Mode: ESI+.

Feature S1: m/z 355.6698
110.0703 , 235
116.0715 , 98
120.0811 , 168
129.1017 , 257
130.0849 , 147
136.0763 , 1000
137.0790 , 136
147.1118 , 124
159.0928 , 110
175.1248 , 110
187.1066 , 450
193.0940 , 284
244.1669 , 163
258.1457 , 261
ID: By mass alone: 136.0763 C8H10NO+, 120.0811 C8H10N+. Retention 156 s.

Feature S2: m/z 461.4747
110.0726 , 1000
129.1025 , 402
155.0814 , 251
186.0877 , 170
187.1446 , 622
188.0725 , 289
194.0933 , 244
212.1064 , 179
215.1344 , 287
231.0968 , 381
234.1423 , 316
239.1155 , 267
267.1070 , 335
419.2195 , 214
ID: By mass alone: 129.1025 C6H13N2O+. Retention 142 s.

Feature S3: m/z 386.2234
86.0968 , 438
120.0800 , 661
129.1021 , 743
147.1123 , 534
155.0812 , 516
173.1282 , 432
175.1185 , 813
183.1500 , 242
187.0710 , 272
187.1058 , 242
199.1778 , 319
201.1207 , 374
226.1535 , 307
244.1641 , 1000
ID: By mass alone: 147.1123 C6H15N2O2+, 120.0800 C8H10N+, 86.0968 C5H12N+. Retention 190 s.

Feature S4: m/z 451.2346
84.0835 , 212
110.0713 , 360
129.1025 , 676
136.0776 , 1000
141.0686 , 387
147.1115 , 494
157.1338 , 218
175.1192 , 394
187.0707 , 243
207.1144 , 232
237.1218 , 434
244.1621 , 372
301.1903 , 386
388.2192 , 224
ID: By mass alone: 157.1338 C8H17N2O+, 129.1025 C6H13N2O+, 110.0713 C5H8N3+. Retention 177 s.

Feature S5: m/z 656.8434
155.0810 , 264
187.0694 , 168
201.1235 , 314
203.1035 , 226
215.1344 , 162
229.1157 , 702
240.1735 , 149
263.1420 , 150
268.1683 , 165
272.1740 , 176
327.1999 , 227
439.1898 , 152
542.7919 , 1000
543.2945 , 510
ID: Unknown. Retention 193 s.

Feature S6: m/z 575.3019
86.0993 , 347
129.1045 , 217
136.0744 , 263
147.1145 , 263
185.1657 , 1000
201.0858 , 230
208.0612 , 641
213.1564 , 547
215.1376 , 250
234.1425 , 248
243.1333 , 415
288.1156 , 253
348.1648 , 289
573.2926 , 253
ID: Not annotated. Retention 173 s.

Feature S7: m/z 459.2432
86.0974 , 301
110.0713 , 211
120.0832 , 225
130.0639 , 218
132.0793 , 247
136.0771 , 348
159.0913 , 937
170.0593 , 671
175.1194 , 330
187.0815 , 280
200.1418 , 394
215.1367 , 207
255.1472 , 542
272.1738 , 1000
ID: By mass alone: 159.0913 C10H11N2+, 110.0713 C5H8N3+. Retention 198 s.

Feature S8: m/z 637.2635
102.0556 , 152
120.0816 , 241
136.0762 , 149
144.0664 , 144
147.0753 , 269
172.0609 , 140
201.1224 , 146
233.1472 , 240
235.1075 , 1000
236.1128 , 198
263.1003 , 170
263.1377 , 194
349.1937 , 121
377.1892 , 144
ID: By mass alone: 144.0664 C6H10NO3+, 136.0762 C8H10NO+, 120.0816 C8H10N+, 102.0556 C4H8NO2+. Retention 219 s.

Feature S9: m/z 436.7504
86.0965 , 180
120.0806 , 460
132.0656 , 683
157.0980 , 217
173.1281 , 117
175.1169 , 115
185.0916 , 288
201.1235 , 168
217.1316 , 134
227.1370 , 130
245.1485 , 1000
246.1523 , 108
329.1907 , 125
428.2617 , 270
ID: By mass alone: 132.0656 C5H10NO3+, 120.0806 C8H10N+, 86.0965 C5H12N+. Retention 213 s.

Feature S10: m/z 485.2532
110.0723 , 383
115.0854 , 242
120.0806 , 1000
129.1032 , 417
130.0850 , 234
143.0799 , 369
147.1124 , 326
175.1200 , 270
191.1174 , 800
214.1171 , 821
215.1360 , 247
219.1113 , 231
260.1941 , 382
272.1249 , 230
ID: By mass alone: 147.1124 C6H15N2O2+, 129.1032 C6H13N2O+, 120.0806 C8H10N+. Retention 187 s.

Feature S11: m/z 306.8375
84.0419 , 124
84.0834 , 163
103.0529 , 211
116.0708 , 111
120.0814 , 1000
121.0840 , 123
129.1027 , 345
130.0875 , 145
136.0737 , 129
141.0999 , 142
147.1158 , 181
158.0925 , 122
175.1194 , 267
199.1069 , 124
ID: No confident match or formula. Retention 177 s.

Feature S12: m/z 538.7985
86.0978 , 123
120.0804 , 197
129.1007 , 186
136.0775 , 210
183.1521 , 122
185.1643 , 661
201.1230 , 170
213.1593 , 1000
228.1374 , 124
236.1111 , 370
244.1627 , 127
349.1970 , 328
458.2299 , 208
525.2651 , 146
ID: By mass alone: 120.0804 C8H10N+. Retention 206 s.

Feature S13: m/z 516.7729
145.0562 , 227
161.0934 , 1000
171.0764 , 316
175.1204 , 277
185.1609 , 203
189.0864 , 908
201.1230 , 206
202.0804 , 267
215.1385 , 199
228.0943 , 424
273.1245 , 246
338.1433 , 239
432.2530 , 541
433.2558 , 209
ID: By mass alone: 171.0764 C7H11N2O3+. Retention 186 s.

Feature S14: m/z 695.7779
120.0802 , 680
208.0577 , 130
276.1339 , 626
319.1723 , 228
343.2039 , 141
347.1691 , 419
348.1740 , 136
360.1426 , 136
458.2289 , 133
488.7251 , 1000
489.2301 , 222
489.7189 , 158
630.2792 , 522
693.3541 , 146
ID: By mass alone: 120.0802 C8H10N+. Retention 174 s.

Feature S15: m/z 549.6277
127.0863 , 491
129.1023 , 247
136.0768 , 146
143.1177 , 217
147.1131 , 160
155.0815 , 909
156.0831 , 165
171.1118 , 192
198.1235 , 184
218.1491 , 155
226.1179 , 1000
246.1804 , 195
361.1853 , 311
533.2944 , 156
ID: By mass alone: 129.1023 C6H13N2O+. Retention 196 s.

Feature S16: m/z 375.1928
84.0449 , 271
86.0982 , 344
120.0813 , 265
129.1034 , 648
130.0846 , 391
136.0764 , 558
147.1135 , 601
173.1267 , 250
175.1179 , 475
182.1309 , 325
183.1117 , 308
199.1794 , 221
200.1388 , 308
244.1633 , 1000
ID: By mass alone: 136.0764 C8H10NO+, 120.0813 C8H10N+, 84.0449 C4H6NO+. Retention 157 s.

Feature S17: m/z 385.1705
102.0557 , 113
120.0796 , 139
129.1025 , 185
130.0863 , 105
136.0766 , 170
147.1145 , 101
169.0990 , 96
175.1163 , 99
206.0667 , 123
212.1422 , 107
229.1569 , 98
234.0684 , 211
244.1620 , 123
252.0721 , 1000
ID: By mass alone: 136.0766 C8H10NO+, 130.0863 C6H12NO2+, 129.1025 C6H13N2O+, 102.0557 C4H8NO2+. Retention 149 s.

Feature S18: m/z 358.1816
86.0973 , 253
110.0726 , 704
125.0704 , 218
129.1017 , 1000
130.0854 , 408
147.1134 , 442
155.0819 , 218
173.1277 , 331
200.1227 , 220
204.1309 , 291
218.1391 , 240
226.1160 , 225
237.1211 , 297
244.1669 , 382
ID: By mass alone: 86.0973 C5H12N+. Retention 162 s.

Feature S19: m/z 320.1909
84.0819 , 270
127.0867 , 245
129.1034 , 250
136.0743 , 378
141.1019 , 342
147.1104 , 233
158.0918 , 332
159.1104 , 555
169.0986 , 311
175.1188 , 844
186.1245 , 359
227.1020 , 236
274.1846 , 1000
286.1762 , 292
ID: By mass alone: 158.0918 C6H12N3O2+. Retention 162 s.

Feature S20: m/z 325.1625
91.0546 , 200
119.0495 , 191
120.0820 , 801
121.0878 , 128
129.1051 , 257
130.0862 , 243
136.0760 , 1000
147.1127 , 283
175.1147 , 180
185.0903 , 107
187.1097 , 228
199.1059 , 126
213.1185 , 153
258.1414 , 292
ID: By mass alone: 147.1127 C6H15N2O2+, 136.0760 C8H10NO+, 91.0546 C7H7+. Retention 150 s.

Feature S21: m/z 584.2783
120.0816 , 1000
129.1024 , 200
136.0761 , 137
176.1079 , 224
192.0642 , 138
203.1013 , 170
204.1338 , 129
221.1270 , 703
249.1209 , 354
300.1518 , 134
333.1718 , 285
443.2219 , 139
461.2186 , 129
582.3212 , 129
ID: By mass alone: 136.0761 C8H10NO+, 129.1024 C6H13N2O+, 120.0816 C8H10N+. Retention 191 s.

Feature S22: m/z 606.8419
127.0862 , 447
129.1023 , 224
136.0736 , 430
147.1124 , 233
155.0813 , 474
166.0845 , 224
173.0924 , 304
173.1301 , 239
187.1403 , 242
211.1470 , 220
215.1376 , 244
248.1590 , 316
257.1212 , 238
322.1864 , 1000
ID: By mass alone: 147.1124 C6H15N2O2+, 129.1023 C6H13N2O+. Retention 212 s.

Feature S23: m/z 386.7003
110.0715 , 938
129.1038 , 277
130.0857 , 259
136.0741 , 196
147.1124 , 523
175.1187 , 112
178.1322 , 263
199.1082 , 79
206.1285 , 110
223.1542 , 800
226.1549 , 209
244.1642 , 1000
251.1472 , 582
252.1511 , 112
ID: By mass alone: 147.1124 C6H15N2O2+. Retention 158 s.

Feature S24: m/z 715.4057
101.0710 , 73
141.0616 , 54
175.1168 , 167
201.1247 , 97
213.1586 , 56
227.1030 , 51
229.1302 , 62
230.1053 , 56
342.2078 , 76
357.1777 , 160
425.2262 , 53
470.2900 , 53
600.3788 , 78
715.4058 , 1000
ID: By mass alone: 101.0710 C4H9N2O+. Retention 181 s.

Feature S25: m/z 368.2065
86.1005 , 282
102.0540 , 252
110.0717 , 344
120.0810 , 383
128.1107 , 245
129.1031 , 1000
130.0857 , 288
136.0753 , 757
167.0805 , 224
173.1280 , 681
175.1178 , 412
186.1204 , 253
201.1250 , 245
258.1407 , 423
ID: By mass alone: 129.1031 C6H13N2O+, 120.0810 C8H10N+. Retention 164 s.

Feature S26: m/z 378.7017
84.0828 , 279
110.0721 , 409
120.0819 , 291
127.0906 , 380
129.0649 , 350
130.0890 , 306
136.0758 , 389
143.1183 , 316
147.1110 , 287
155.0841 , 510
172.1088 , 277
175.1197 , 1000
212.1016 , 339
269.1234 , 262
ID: By mass alone: 143.1183 C7H15N2O+, 136.0758 C8H10NO+. Retention 158 s.

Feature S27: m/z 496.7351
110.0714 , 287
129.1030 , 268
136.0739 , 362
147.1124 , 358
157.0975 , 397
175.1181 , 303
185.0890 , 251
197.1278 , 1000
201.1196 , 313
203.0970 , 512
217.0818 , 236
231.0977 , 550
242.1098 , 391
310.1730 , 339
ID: By mass alone: 147.1124 C6H15N2O2+, 129.1030 C6H13N2O+. Retention 166 s.

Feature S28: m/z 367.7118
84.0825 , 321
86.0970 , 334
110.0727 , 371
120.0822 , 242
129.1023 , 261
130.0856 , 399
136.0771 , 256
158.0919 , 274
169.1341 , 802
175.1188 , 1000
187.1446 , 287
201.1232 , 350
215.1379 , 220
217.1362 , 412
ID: By mass alone: 158.0919 C6H12N3O2+, 86.0970 C5H12N+. Retention 187 s.

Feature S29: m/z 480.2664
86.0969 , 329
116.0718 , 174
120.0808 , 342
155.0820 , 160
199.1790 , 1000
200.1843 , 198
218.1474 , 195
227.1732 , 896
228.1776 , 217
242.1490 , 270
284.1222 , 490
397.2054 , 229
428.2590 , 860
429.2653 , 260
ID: By mass alone: 120.0808 C8H10N+, 86.0969 C5H12N+. Retention 224 s.

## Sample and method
Species: Mus musculus
Instrument: maXis 4G
Preparation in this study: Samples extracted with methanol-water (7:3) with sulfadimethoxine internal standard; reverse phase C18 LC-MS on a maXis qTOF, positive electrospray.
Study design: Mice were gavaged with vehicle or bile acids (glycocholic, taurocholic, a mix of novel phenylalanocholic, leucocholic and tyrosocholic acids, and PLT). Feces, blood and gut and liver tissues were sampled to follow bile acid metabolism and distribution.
Material: colon
Treatment: vehicle
Extract: methanol-water (7:3)
Dataset: Bile acids gavage experiment
Accession: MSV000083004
